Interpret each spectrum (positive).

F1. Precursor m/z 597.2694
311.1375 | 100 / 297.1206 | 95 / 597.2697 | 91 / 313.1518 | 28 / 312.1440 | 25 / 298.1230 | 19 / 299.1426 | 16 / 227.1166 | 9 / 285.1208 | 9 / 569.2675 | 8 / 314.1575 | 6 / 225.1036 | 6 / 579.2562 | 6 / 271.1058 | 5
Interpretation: C34H37N4O6+; most likely C34H36N4O6 as [M+H]+. No structure assigned. Class: Tetrapyrroles and derivatives. Retention time: 336 s.
Peaks: m/z 227.1166 C14H15N2O+ | m/z 271.1058 C15H15N2O3+ | m/z 285.1208 C16H17N2O3+ | m/z 297.1206 C17H17N2O3+ | m/z 299.1426 C22H19O+ | m/z 313.1518 C18H21N2O3+ | m/z 569.2675 C33H37N4O5+ (loss of CO) | m/z 579.2562 C34H35N4O5+ (loss of H2O) | m/z 597.2697 C34H37N4O6+ (precursor)
Structure candidates for C34H36N4O6 [M+H]+, most likely first: C=CC1=C(C)C(C=c2[nH]c(=Cc3[nH]c(C=C4NC(=O)C(C)=C4C=C)c(C)c3CCC(=O)O)c(CCC(=O)OC)c2C)=NC1=O (in silico) 0.05 | C=CC1=C(C)C(C=c2[nH]c(=Cc3[nH]c(C=C4NC(=O)C(C)=C4C=C)c(C)c3CCC(=O)OC)c(CCC(=O)O)c2C)=NC1=O (in silico) 0.05 | something else 0.90

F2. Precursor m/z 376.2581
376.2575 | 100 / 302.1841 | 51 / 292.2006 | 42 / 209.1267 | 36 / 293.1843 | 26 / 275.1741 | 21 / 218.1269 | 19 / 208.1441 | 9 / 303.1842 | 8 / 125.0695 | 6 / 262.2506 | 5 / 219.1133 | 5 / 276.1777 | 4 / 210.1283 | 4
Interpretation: [M+H]+ of C21H33N3O3; best candidate, uncertain: CC(C)(C)C(=O)Nc1cc(NC(=O)C(C)(C)C)cc(NC(=O)C(C)(C)C)c1. Class: Benzene and substituted derivatives. Retention time: 328 s.
Peaks: m/z 125.0695 C6H9N2O+ | m/z 209.1267 C11H17N2O2+ (loss of C10H17NO) | m/z 218.1269 C12H16N3O+ (loss of C9H18O2) | m/z 262.2506 C18H32N+ (loss of C3H2N2O3) | m/z 275.1741 C16H23N2O2+ (loss of C5H11NO) | m/z 302.1841 C17H24N3O2+ (loss of C4H10O) | m/z 376.2575 C21H34N3O3+ (precursor)
Structure candidates for C21H33N3O3 [M+H]+, most likely first: CC(C)(C)C(=O)Nc1cc(NC(=O)C(C)(C)C)cc(NC(=O)C(C)(C)C)c1 0.70 | something else 0.30

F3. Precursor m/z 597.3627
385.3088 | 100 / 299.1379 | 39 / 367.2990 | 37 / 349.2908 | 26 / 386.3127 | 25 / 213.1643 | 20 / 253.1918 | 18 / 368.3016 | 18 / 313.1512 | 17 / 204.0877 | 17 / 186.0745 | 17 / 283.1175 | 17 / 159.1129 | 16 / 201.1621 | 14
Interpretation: Ion formula probably C32H53O10+. Retention time: 285 s.
Peaks: m/z 201.1621 C15H21+ | m/z 253.1918 C19H25+ | m/z 283.1175 C14H19O6+ | m/z 299.1379 C22H19O+ | m/z 349.2908 C19H41O5+ | m/z 367.2990 C26H39O+ | m/z 385.3088 C26H41O2+

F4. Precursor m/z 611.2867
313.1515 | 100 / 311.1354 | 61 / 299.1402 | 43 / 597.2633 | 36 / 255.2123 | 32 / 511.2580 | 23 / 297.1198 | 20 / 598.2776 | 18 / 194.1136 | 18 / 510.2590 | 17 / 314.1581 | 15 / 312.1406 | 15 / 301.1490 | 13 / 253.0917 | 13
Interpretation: Ion formula probably C35H39N4O6+. Retention time: 347 s.
Peaks: m/z 253.0917 C10H13N4O4+ | m/z 299.1402 C22H19O+ | m/z 313.1515 C18H21N2O3+ | m/z 314.1581 C15H24NO6+ | m/z 511.2580 C32H35N2O4+ (loss of C3H4N2O2) | m/z 597.2633 C34H37N4O6+ (loss of CH2)
Structure candidates for C35H38N4O6 [M+H]+, most likely first: COc1cc(-c2ccc(N3CCCN(c4ccc(-c5cc(OC)c(C(C)=O)c(OC)c5)cn4)CC3)nc2)cc(OC)c1C(C)=O 0.16 | something else 0.84

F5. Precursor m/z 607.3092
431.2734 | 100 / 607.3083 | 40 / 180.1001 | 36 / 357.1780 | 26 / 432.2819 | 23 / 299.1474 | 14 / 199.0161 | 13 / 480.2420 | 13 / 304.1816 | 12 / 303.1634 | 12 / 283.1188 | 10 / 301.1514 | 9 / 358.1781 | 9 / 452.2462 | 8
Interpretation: Ion formula probably C30H48NaO11+. Class: Steroids and steroid derivatives. Retention time: 276 s.
Peaks: m/z 299.1474 C15H23O6+ | m/z 431.2734 C24H40NaO5+ (loss of C6H8O6) | m/z 607.3083 C30H48NaO11+ (precursor)
Structure candidates for C30H48O11 [M+Na]+, most likely first: Cholic acid glucuronide, CC(CCC(=O)O)C1CCC2C3C(O)CC4CC(OC5OC(C(=O)O)C(O)C(O)C5O)CCC4(C)C3CC(O)C12C 0.16 | choloyl-24-O-(beta-glucuronate), CC(CCC(=O)OC1OC(C(=O)O)C(O)C(O)C1O)C1CCC2C3C(O)CC4CC(O)CCC4(C)C3CC(O)C12C 0.07 | something else 0.77

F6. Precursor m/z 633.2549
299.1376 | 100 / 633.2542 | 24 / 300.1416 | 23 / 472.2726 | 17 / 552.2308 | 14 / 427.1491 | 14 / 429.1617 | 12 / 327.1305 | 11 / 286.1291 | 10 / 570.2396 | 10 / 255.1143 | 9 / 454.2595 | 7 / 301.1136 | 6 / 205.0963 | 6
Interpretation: Ion formula probably C33H37N4O9+. Retention time: 315 s.
Peaks: m/z 205.0963 C11H13N2O2+ | m/z 552.2308 C29H34N3O8+ (loss of C4H3NO) | m/z 633.2542 C33H37N4O9+ (precursor)

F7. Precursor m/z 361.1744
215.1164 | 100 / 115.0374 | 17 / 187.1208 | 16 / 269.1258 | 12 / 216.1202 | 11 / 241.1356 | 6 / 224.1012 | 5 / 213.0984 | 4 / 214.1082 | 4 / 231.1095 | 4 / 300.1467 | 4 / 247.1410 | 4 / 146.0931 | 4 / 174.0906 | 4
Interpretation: Ion formula probably C19H25N2O5+. Retention time: 295 s.
Peaks: m/z 115.0374 C5H7O3+ | m/z 187.1208 C12H15N2+ (loss of C7H10O5) | m/z 215.1164 C13H15N2O+ (loss of C6H10O4) | m/z 231.1095 C13H15N2O2+ (loss of C6H10O3) | m/z 269.1258 C16H17N2O2+ (loss of C3H8O3)

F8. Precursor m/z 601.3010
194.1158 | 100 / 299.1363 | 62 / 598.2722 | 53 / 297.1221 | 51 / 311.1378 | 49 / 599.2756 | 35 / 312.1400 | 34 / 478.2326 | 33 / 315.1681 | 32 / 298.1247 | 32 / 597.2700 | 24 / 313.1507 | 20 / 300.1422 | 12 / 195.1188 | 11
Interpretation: C34H41N4O6+; most likely C34H40N4O6 as [M+H]+. No structure assigned. Class: Tetrapyrroles and derivatives. Retention time: 346 s.
Peaks: m/z 194.1158 C11H16NO2+ | m/z 298.1247 C14H20NO6+ | m/z 299.1363 C17H19N2O3+ | m/z 312.1400 C15H22NO6+ | m/z 315.1681 C18H23N2O3+

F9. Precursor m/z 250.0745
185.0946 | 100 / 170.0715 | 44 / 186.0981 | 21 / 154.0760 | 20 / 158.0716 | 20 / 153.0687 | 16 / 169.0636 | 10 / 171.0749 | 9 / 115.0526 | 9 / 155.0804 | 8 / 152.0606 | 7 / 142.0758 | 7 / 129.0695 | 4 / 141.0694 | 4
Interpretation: Ranked ion formulas (unconfirmed): C12H13ClN3O+, score 0.09. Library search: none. Retention time: 298 s.

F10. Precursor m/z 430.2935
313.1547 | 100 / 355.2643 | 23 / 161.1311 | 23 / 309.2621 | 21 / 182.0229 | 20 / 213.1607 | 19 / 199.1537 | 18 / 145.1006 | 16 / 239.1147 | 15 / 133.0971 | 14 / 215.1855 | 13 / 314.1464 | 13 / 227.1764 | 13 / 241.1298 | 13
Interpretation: Low-mass fragments fit 145.1006 C11H13+. No confident formula. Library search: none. Retention time: 271 s.

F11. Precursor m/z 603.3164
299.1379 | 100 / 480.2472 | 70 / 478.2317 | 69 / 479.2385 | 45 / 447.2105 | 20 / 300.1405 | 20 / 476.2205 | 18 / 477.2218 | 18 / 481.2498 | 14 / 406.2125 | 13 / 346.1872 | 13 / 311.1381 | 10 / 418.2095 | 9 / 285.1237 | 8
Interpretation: C34H43N4O6+; most likely C34H42N4O6 as [M+H]+. No structure assigned. Class: Tetrapyrroles and derivatives. Retention time: 302 s.
Peaks: m/z 346.1872 C22H24N3O+ | m/z 418.2095 C25H28N3O3+ (loss of C9H15NO3) | m/z 447.2105 C28H31O5+ (loss of C6H12N4O) | m/z 476.2205 C32H30NO3+ (loss of C2H13N3O3) | m/z 477.2218 C29H33O6+ (loss of C5H10N4) | m/z 479.2385 C29H35O6+ (loss of C5H8N4)
Structure candidates for C34H42N4O6 [M+H]+, most likely first: C=CC1=C(C)C(Cc2[nH]c(C=C3N=C(CC4NC(=O)C(C)C4=CC)C(C)=C3CCC(=O)O)c(CCC(=O)OC)c2C)NC1=O 0.16 | something else 0.84

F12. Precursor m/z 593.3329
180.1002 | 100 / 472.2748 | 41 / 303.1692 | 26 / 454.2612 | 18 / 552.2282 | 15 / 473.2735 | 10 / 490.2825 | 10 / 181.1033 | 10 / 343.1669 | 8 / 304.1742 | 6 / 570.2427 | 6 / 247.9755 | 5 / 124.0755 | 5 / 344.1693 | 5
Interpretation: [M+H]+ of C33H44N4O6; best candidate, uncertain: Urobilinogen, CCC1=C(C)C(Cc2[nH]c(Cc3[nH]c(CC4NC(=O)C(C)=C4CC)c(C)c3CCC(=O)O)c(CCC(=O)O)c2C)NC1=O. Class: Tetrapyrroles and derivatives. This scan alone may not settle the call. Retention time: 316 s.
Peaks: m/z 124.0755 C7H10NO+ | m/z 180.1002 C10H14NO2+ | m/z 343.1669 C24H23O2+ | m/z 472.2748 C26H38N3O5+ (loss of C7H7NO) | m/z 490.2825 C26H40N3O6+ (loss of C7H5N)
Structure candidates for C33H44N4O6 [M+H]+, most likely first: Urobilinogen, CCC1=C(C)C(Cc2[nH]c(Cc3[nH]c(CC4NC(=O)C(C)=C4CC)c(C)c3CCC(=O)O)c(CCC(=O)O)c2C)NC1=O 0.56 | something else 0.44

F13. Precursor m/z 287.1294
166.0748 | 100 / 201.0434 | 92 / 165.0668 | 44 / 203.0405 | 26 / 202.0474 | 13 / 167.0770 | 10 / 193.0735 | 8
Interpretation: Likely 1-[(4-Chlorophenyl)phenylmethyl]piperazine, Clc1ccc(C(c2ccccc2)N2CCNCC2)cc1 (C17H19ClN2, [M+H]+). Class: Benzene and substituted derivatives. Retention time: 270 s.
Peaks: m/z 165.0668 C13H9+ (loss of C4H11ClN2) | m/z 201.0434 C13H10Cl+ (piece *C(c1ccccc1)c1ccc(Cl)cc1)
Structure candidates for C17H19ClN2 [M+H]+, most likely first: 1-[(4-Chlorophenyl)phenylmethyl]piperazine, Clc1ccc(C(c2ccccc2)N2CCNCC2)cc1 0.86 | something else 0.14

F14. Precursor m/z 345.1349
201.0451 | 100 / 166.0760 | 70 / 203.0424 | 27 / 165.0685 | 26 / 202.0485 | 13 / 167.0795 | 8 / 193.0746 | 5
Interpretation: Likely De(carboxymethoxy) cetirizine acetic acid, O=C(O)CN1CCN(C(c2ccccc2)c2ccc(Cl)cc2)CC1 (C19H21ClN2O2, [M+H]+). Class: Benzene and substituted derivatives. Retention time: 273 s.
Peaks: m/z 165.0685 C13H9+ (loss of C6H13ClN2O2) | m/z 201.0451 C13H10Cl+ (piece *C(c1ccccc1)c1ccc(Cl)cc1)
Structure candidates for C19H21ClN2O2 [M+H]+, most likely first: De(carboxymethoxy) cetirizine acetic acid, O=C(O)CN1CCN(C(c2ccccc2)c2ccc(Cl)cc2)CC1 0.78 | something else 0.22

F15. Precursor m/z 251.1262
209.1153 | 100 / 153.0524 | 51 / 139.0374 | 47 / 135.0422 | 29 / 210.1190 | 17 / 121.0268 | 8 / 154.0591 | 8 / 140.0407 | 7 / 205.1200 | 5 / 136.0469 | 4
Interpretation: C14H19O4+; most likely C14H18O4 as [M+H]+. No structure assigned. Retention time: 324 s.
Peaks: m/z 121.0268 C7H5O2+ (loss of C7H14O2) | m/z 135.0422 C8H7O2+ (loss of C6H12O2) | m/z 139.0374 C7H7O3+ (loss of C7H12O) | m/z 153.0524 C8H9O3+ (loss of C6H10O) | m/z 205.1200 C13H17O2+ (loss of CH2O2) | m/z 209.1153 C12H17O3+ (loss of C2H2O)

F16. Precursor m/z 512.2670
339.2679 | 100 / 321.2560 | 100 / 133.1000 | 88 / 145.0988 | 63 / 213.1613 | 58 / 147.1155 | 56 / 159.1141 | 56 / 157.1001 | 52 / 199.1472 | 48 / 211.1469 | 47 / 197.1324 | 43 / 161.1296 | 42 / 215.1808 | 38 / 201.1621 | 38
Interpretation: Ion formula probably C26H42NO7S+. Class: Steroids and steroid derivatives. Retention time: 300 s.
Peaks: m/z 133.1000 C10H13+ | m/z 145.0988 C11H13+ | m/z 147.1155 C11H15+ | m/z 157.1001 C12H13+ | m/z 159.1141 C12H15+ | m/z 161.1296 C12H17+ | m/z 199.1472 C15H19+ | m/z 201.1621 C15H21+ | m/z 211.1469 C16H19+ | m/z 213.1613 C16H21+ | m/z 215.1808 C13H27S+

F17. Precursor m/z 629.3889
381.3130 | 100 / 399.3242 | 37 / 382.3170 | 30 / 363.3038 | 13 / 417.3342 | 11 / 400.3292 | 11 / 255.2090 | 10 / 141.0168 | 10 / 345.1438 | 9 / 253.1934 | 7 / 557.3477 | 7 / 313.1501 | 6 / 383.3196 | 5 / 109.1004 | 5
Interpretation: C33H57O11+; most likely C33H56O11 as [M+H]+. No structure assigned. Retention time: 296 s.

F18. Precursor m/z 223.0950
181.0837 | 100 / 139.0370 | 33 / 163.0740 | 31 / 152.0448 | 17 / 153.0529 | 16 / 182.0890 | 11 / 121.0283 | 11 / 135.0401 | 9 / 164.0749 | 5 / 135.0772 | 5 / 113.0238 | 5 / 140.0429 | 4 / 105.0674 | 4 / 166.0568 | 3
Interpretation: Ion formula C12H15O4+; adduct and structure open. Class: Fatty Acyls. Retention time: 278 s.
Peaks: m/z 113.0238 C5H5O3+ (loss of C7H10O) | m/z 121.0283 C7H5O2+ (loss of C5H10O2) | m/z 139.0370 C7H7O3+ (loss of C5H8O) | m/z 153.0529 C8H9O3+ (loss of C4H6O) | m/z 163.0740 C10H11O2+ (loss of C2H4O2) | m/z 181.0837 C10H13O3+ (loss of C2H2O)
Structure candidates for C12H16O5 [M+H-H2O]+, most likely first: CMPF, CCCc1oc(CCC(=O)O)c(C(=O)O)c1C 0.30 | something else 0.70

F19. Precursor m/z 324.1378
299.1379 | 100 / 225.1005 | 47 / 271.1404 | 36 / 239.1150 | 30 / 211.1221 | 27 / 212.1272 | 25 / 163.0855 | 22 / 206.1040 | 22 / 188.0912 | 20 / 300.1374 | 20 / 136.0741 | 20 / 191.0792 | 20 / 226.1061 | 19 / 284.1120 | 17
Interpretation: Likely calcium adduct ion: CaC16H27NOCl+. Retention time: 335 s.

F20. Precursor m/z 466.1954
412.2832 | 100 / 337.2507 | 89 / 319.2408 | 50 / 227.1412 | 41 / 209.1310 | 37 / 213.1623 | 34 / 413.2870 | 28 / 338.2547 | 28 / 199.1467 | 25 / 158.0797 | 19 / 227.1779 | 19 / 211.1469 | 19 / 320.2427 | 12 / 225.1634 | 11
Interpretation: Ion formula probably C25H28N3O6+. This scan alone may not settle the call. Some main peaks are unassigned, so the spectrum may be mixed. Retention time: 285 s.

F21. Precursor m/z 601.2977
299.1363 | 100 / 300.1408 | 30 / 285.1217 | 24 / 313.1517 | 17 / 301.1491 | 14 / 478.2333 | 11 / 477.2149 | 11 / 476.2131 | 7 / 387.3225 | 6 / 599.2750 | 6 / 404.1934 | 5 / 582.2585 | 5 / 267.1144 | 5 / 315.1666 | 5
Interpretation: Ranked ion formulas (unconfirmed): C28H45N2O12+, score 0.19. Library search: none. Retention time: 311 s.

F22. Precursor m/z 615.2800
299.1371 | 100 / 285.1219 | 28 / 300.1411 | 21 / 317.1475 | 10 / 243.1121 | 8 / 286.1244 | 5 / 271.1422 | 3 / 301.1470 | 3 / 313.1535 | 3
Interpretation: Ion formula probably C34H39N4O7+. Retention time: 328 s.
Peaks: m/z 243.1121 C14H15N2O2+ | m/z 299.1371 C17H19N2O3+ | m/z 317.1475 C17H21N2O4+

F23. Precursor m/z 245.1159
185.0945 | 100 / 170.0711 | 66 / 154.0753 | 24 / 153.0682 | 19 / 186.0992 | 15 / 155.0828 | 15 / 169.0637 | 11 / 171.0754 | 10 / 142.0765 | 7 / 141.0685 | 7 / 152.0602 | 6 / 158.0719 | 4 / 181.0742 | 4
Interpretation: Likely methyl (2S)-2-(6-methoxynaphthalen-2-yl)propanoate, COC(=O)C(C)c1ccc2cc(OC)ccc2c1 (C15H16O3, [M+H]+). Class: Naphthalenes. Retention time: 353 s.
Peaks: m/z 141.0685 C11H9+ (loss of C4H8O3) | m/z 153.0682 C12H9+ (loss of C3H8O3) | m/z 155.0828 C12H11+ (loss of C3H6O3) | m/z 169.0637 C12H9O+ (loss of C3H8O2) | m/z 185.0945 C13H13O+ (piece *C(C)c1ccc2cc(OC)ccc2c1)
Structure candidates for C15H16O3 [M+H]+, most likely first: methyl (2S)-2-(6-methoxynaphthalen-2-yl)propanoate, COC(=O)C(C)c1ccc2cc(OC)ccc2c1 0.73 | something else 0.27

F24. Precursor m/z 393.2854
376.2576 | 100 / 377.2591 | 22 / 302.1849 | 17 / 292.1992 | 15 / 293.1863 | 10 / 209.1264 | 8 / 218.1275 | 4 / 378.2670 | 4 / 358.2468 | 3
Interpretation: [M+NH4]+ of C21H33N3O3; best candidate, uncertain: CC(C)(C)C(=O)Nc1cc(NC(=O)C(C)(C)C)cc(NC(=O)C(C)(C)C)c1. Class: Benzene and substituted derivatives. Retention time: 329 s.
Peaks: m/z 209.1264 C11H17N2O2+ (loss of C10H20N2O) | m/z 218.1275 C12H16N3O+ (loss of C9H21NO2) | m/z 292.1992 C16H26N3O2+ (loss of C5H11NO) | m/z 376.2576 C21H34N3O3+ (loss of NH3)
Structure candidates for C21H33N3O3 [M+NH4]+, most likely first: CC(C)(C)C(=O)Nc1cc(NC(=O)C(C)(C)C)cc(NC(=O)C(C)(C)C)c1 0.67 | N-[3,5-bis(2-methylbutanoylamino)phenyl]-2-methylbutanamide, CCC(C)C(=O)Nc1cc(NC(=O)C(C)CC)cc(NC(=O)C(C)CC)c1 0.05 | something else 0.28

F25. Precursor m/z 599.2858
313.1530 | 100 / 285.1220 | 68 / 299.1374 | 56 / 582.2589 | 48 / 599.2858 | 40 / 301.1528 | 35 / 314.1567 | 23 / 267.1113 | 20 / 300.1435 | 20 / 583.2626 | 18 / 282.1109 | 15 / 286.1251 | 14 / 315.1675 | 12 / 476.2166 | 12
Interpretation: [M+H]+ of C34H38N4O6; a weak lead is C=CC1=C(C)C(=Cc2[nH]c(Cc3[nH]c(C=C4NC(=O)C(C)=C4C=C)c(C)c3CCC(=O)O)c(CCC(=O)OC)c2C)NC1=O or something close to it. Class: Tetrapyrroles and derivatives. Retention time: 305 s.
Peaks: m/z 267.1113 C16H15N2O2+ | m/z 282.1109 C17H16NO3+ | m/z 301.1528 C17H21N2O3+ | m/z 315.1675 C18H23N2O3+ | m/z 582.2589 C34H36N3O6+ (loss of NH3) | m/z 599.2858 C34H39N4O6+ (precursor)
Structure candidates for C34H38N4O6 [M+H]+, most likely first: C=CC1=C(C)C(=Cc2[nH]c(Cc3[nH]c(C=C4NC(=O)C(C)=C4C=C)c(C)c3CCC(=O)O)c(CCC(=O)OC)c2C)NC1=O 0.10 | C=CC1=C(C)C(=O)NC1=Cc1[nH]c(Cc2[nH]c(C=C3NC(=O)C(C)=C3C=C)c(C)c2CCC(=O)OC)c(CCC(=O)O)c1C 0.04 | something else 0.86

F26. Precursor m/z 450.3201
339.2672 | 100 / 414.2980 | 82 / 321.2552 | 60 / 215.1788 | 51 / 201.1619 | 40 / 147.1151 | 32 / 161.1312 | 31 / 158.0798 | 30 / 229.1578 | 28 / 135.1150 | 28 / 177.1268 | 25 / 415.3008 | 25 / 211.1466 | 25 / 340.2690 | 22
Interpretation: Likely Glycoursodeoxycholic acid, CC(CCC(=O)NCC(=O)O)C1CCC2C3C(O)CC4CC(O)CCC4(C)C3CCC12C (C26H43NO5, [M+H]+). Class: Steroids and steroid derivatives. Retention time: 323 s.
Peaks: m/z 135.1150 C10H15+ | m/z 147.1151 C11H15+ | m/z 158.0798 C7H12NO3+ (piece *C(C)CCC(=O)NCC(=O)O) | m/z 161.1312 C12H17+ | m/z 177.1268 C12H17O+ | m/z 201.1619 C15H21+ | m/z 211.1466 C16H19+ | m/z 215.1788 C16H23+ | m/z 229.1578 C16H21O+ | m/z 321.2552 C24H33+ (loss of C2H11NO5) | m/z 339.2672 C24H35O+ (loss of C2H9NO4) | m/z 414.2980 C26H40NO3+ (loss of 2 H2O)
Structure candidates for C26H43NO5 [M+H]+, most likely first: Glycoursodeoxycholic acid, CC(CCC(=O)NCC(=O)O)C1CCC2C3C(O)CC4CC(O)CCC4(C)C3CCC12C 0.82 | glycodeoxycholic acid, CC(CCC(=O)NCC(=O)O)C1CCC2C3CCC4CC(O)CCC4(C)C3CC(O)C12C 0.03 | something else 0.15

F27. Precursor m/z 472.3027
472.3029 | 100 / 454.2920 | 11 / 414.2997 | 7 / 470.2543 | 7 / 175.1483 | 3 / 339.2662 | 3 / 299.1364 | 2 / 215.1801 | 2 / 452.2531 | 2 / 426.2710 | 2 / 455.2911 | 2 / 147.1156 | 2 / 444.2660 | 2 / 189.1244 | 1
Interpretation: [M+Na]+ of C26H43NO5; a weak lead is Glycohyodeoxycholic acid, CC(CCC(=O)NCC(=O)O)C1CCC2C3CC(O)C4CC(O)CCC4(C)C3CCC12C or something close to it. Class: Steroids and steroid derivatives. Retention time: 319 s.
Peaks: m/z 147.1156 C11H15+ | m/z 175.1483 C13H19+ | m/z 414.2997 C26H40NO3+ (loss of H3NaO2) | m/z 444.2660 C24H39NNaO5+ (loss of C2H4) | m/z 454.2920 C26H41NNaO4+ (loss of H2O) | m/z 472.3029 C26H43NNaO5+ (precursor)
Structure candidates for C26H43NO5 [M+Na]+, most likely first: glycodeoxycholic acid, CC(CCC(=O)NCC(=O)O)C1CCC2C3CCC4CC(O)CCC4(C)C3CC(O)C12C 0.28 | Glycohyodeoxycholic acid, CC(CCC(=O)NCC(=O)O)C1CCC2C3CC(O)C4CC(O)CCC4(C)C3CCC12C 0.08 | something else 0.64

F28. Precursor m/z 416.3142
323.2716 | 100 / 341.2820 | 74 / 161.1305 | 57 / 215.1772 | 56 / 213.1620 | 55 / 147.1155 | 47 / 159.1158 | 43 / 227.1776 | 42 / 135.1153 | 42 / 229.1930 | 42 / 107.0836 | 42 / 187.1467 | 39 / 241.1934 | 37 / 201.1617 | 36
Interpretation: [M+H-H2O]+ of C26H43NO4; probably Glycolithocholic acid, CC(CCC(=O)NCC(=O)O)C1CCC2C3CCC4CC(O)CCC4(C)C3CCC12C or a near isomer. Retention time: 315 s.
Peaks: m/z 107.0836 C8H11+ | m/z 135.1153 C10H15+ | m/z 147.1155 C11H15+ | m/z 159.1158 C12H15+ | m/z 161.1305 C12H17+ | m/z 187.1467 C14H19+ | m/z 201.1617 C15H21+ | m/z 213.1620 C16H21+ | m/z 215.1772 C16H23+ | m/z 227.1776 C17H23+ (loss of C9H19NO3) | m/z 229.1930 C17H25+ (loss of C9H17NO3) | m/z 241.1934 C18H25+ (loss of C8H17NO3) | m/z 323.2716 C24H35+ (loss of C2H7NO3) | m/z 341.2820 C24H37O+ (loss of C2H5NO2)
Structure candidates, most likely first: Glycolithocholic acid, CC(CCC(=O)NCC(=O)O)C1CCC2C3CCC4CC(O)CCC4(C)C3CCC12C as [M+H-H2O]+ 0.31 | CC(CCC(=O)NCC(=O)O)C1CCC2C3CCC4CC=CCC4(C)C3CCC12C as [M+H]+ (in silico) 0.03 | something else 0.66

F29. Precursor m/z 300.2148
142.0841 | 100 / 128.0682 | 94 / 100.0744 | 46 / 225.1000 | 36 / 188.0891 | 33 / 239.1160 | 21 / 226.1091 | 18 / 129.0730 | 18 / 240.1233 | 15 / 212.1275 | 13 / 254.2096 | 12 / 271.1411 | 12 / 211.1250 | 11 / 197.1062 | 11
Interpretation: Mass differences fit CH2O2 to 254.2096. Ranked ion formulas (unconfirmed): C16H30NO4+, score 0.67. If right, neutral C16H29NO4, [M+H]+. Assuming C16H30NO4+: fragments: 254.2096 C15H28NO2+, 212.1275 C11H18NO3+, 188.0891 C8H14NO4+, 142.0841 C7H12NO2+, 128.0682 C6H10NO2+, 100.0744 C5H10NO+. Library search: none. Retention time: 271 s.

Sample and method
Sample origin: Homo sapiens
Instrument: maXis
Material: plasma
Title: S aureus infection biomarkers
